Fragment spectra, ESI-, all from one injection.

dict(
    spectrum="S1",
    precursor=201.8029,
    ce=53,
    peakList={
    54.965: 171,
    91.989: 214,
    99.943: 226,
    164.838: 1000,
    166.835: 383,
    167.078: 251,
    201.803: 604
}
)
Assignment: Reads as inorganic or metal-containing ion. RT 9.6 min.

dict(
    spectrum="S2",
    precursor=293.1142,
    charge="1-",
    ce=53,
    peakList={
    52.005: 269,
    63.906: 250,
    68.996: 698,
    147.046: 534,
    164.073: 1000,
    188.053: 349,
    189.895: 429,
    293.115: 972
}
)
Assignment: [M-H]- of C14H18N2O5; a weak lead is Glutamylphenylalanine, NC(CCC(=O)NC(Cc1ccccc1)C(=O)O)C(=O)O or something close to it. RT 9.6 min.

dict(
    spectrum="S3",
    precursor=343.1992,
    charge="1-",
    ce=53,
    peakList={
    74.025: (327, "C2H4NO2-"),
    85.041: (52, "C3H5N2O-"),
    87.057: (453, "C3H7N2O-"),
    88.041: (179, "C3H6NO2-"),
    91.989: 67,
    101.073: (139, "C4H9N2O-"),
    110.845: 52,
    115.089: 149,
    127.089: 56,
    129.105: 271,
    185.909: 53,
    186.126: (224, "C8H16N3O2-"),
    197.889: 59,
    200.141: (72, "C9H18N3O2-"),
    211.146: (72, "C11H19N2O2-"),
    223.914: 63,
    242.186: 67,
    343.200: (1000, "precursor")
}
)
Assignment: C15H27N4O5-; most likely C15H28N4O5 as [M-H]-. No structure assigned. RT 9.7 min.
Structure candidates for C15H28N4O5 [M-H]-, most likely first: 0.17 CC(C)CC(N)C(=O)NC(C)C(=O)NC(C)C(=O)NC(C)C(=O)O; 0.83 none of these

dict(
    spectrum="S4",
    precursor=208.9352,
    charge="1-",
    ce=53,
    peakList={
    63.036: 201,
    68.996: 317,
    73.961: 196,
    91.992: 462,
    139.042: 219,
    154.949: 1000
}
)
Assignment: Reads as inorganic or metal-containing ion. This scan alone may not settle the call. RT 9.6 min.

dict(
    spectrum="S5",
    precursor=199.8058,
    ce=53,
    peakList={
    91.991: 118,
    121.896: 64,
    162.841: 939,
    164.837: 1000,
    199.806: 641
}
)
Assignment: Reads as inorganic or metal-containing ion. This scan alone may not settle the call. RT 9.7 min.

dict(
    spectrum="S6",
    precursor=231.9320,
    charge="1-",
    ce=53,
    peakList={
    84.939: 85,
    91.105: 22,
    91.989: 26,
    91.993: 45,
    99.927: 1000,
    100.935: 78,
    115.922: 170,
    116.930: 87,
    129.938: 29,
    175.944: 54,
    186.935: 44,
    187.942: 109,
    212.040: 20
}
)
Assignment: Reads as inorganic or metal-containing ion. RT 9.5 min.

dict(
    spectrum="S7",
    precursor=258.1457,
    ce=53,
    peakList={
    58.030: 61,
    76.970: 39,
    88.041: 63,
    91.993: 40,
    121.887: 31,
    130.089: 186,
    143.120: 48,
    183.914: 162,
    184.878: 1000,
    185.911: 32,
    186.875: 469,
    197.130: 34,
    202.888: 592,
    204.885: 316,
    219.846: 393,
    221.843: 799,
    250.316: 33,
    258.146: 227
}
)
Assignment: Reads as inorganic or metal-containing ion. The spectrum may be mixed. RT 9.7 min.

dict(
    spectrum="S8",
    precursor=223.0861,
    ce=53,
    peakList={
    73.041: (195, "C2H5N2O-"),
    91.992: (192, "C2H3ClNO-"),
    130.089: 349,
    143.120: 366,
    187.110: (1000, "C8H15N2O3-")
}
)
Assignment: [M+Cl]- of C8H16N2O3; a weak lead is Gly-Ile, CCC(C)C(NC(=O)CN)C(=O)O or something close to it. Class: Carboxylic acids and derivatives. RT 9.5 min.
Structure candidates for C8H16N2O3 [M+Cl]-, most likely first: 0.37 Gly-Ile, CCC(C)C(NC(=O)CN)C(=O)O; 0.21 Gly-Leu, CC(C)CC(NC(=O)CN)C(=O)O; 0.42 none of these

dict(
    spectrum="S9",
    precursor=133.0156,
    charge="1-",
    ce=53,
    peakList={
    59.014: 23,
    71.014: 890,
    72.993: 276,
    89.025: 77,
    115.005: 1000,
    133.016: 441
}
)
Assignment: Tentative composition C5HN4O-. This scan alone may not settle the call. RT 9.7 min.

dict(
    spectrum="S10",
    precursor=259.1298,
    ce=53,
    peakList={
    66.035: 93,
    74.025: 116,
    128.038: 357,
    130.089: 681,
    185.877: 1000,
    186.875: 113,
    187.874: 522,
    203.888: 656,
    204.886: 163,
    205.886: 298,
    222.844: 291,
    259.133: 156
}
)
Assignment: C11H19N2O5-; most likely C11H20N2O5 as [M-H]-. No structure assigned. Much of the strong signal is not assigned to this ion. RT 9.5 min.

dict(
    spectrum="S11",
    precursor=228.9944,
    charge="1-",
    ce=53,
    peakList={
    68.996: (1000, "CF3-"),
    112.987: 293,
    182.990: (86, "C3HF6O2-")
}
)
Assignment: Tentative composition C4H3F6O4-. RT 9.7 min.

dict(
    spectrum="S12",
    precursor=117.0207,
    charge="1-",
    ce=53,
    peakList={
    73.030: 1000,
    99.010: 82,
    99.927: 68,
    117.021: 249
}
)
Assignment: Tentative composition C5HN4-. This ion alone may not settle the call. RT 9.6 min.

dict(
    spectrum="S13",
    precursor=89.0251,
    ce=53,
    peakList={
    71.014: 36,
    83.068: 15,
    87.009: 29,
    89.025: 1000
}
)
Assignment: Tentative composition C3H5O3-. RT 9.7 min.

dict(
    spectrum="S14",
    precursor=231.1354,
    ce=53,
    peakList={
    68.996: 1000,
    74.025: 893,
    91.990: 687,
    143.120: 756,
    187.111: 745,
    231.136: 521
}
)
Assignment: C10H19N2O4-; most likely C10H20N2O4 as [M-H]-. No structure assigned. RT 9.6 min.

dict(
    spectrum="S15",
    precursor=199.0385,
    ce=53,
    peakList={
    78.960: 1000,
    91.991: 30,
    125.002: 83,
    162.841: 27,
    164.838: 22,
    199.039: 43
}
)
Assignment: Reads as inorganic or metal-containing ion. This scan alone may not settle the call. RT 9.5 min.

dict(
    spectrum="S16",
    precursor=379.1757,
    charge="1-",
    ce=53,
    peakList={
    58.030: (94, "C2H4NO-"),
    74.025: (367, "C2H4NO2-"),
    85.041: (79, "C3H5N2O-"),
    87.057: (558, "C3H7N2O-"),
    88.041: (390, "C3H6NO2-"),
    91.992: 231,
    101.073: 187,
    113.037: (101, "C4H5N2O2-"),
    115.089: 277,
    125.073: (81, "C6H9N2O-"),
    129.105: 317,
    183.154: 88,
    186.126: (392, "C8H16N3O2-"),
    211.147: 88,
    242.189: 87,
    270.272: 93,
    299.207: 134,
    343.200: (1000, "C15H27N4O5-")
}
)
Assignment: C15H28ClN4O5-; most likely C15H28N4O5 as [M+Cl]-. No structure assigned. This ion alone may not settle the call. RT 9.7 min.

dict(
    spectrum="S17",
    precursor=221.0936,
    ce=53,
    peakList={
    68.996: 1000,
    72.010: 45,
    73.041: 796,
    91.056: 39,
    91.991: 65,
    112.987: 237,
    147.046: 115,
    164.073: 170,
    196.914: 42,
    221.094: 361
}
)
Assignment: Tentative composition C11H13N2O3-. RT 9.5 min.

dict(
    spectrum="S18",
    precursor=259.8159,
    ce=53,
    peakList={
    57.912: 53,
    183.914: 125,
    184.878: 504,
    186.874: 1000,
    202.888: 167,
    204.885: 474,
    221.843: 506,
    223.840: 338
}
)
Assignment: Reads as inorganic or metal-containing ion. RT 9.6 min.

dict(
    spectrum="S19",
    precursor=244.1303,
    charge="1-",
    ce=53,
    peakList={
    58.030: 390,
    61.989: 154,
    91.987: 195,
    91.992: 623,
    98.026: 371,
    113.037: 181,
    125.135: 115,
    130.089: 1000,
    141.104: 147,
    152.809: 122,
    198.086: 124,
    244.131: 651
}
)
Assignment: Composition C10H18N3O4-; not identified further. RT 9.7 min.

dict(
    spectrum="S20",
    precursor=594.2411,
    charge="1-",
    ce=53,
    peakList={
    56.921: 31,
    79.958: 1000,
    80.966: (179, "HO3S-"),
    91.989: 40,
    106.982: 131,
    124.009: 60,
    512.269: (596, "C26H42NO7S-"),
    514.284: (64, "C26H44NO7S-"),
    594.240: (87, "precursor")
}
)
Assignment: Tentative composition C26H44NO10S2-. Class: Steroids and steroid derivatives. RT 9.7 min.
Structure candidates for C26H45NO10S2 [M-H]-, most likely first: 0.06 3-Sulfocholyltaurine, CC(CCC(=O)NCCS(=O)(=O)O)C1CCC2C3C(O)CC4CC(OS(=O)(=O)O)CCC4(C)C3CC(O)C12C; 0.04 CC(CCC(=O)NCCS(=O)(=O)O)C1CCC2C3C(OS(=O)(=O)O)C(O)C4CC(O)CCC4(C)C3CCC12C; 0.04 CC(CCC(=O)C(CN)S(=O)(=O)O)C1CCC2C3C(O)CC4CC(O)CC(S(=O)(=O)O)C4(C)C3CC(O)C12C; 0.86 none of these

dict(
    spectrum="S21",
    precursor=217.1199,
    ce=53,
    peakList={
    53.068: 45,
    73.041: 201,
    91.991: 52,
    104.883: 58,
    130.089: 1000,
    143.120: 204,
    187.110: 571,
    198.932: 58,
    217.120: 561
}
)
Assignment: Tentative composition C9H17N2O4-. This scan alone may not settle the call. The spectrum may be mixed. RT 9.7 min.

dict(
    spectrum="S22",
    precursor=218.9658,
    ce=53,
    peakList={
    68.996: (1000, "CF3-"),
    112.987: 242,
    154.949: 25,
    182.990: 36
}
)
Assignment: Tentative composition C3H2ClF6O2-. RT 9.5 min.

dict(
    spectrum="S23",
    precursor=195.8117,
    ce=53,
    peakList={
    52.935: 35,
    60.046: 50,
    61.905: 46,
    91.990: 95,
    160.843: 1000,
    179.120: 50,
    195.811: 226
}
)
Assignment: Reads as inorganic or metal-containing ion. RT 9.7 min.

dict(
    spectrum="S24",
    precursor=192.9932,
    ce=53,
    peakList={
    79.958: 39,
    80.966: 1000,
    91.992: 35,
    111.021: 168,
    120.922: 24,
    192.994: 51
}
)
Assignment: Reads as inorganic or metal-containing ion. RT 9.5 min.

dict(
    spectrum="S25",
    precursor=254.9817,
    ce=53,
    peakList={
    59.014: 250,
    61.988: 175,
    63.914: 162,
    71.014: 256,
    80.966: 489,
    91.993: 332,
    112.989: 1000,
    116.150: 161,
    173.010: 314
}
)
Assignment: Tentative composition C6H7O9S-. RT 9.7 min.

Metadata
MS platform: Thermo Q Exactive Orbitrap
Study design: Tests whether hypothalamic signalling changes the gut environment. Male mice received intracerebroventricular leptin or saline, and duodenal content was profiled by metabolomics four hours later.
Run type: pooled QC
This injection: chromatography: HILIC; Merck SeQuant ZIC-HILIC (150 x 2.1 mm, 5 µm); material: Duodenum
Title: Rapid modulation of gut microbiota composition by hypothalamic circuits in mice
